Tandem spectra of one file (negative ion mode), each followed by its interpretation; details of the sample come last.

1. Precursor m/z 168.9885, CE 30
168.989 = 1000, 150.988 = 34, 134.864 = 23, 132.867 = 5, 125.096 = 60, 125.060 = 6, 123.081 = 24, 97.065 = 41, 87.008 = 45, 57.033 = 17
Likely inorganic or metal-containing ion. A better scan would help confirm this. Elutes at 123 s.

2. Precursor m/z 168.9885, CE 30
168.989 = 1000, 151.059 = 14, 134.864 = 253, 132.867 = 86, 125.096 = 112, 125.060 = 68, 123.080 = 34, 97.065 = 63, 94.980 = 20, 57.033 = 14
Likely inorganic or metal-containing ion. Elutes at 133 s.

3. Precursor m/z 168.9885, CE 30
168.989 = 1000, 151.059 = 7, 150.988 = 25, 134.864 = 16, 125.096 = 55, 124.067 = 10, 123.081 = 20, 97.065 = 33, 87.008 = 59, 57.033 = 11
Likely inorganic or metal-containing ion. A better scan would help confirm this. Elutes at 116 s.

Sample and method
Source: Homo sapiens
Instrument: Thermo Q Exactive Plus Orbitrap
Material: cultured cells
Genotype: doxycycline-inducible NRF2 knockdown (shNRF2)
Strain: A549
Method: HILIC amide, negative mode, 1,2-13C-glucose labelling
This injection: cell type: shNRF2-Luciferase; sample source: A549 Human Lung Cancer Cell
Data set: NRF2 supports non-small cell lung cancer growth independently of CBP/p300-enhanced glutathione synthesis: Using 1,2-13C-glucose to measure PPP Flux in A549 cells (Part 3 of 3)
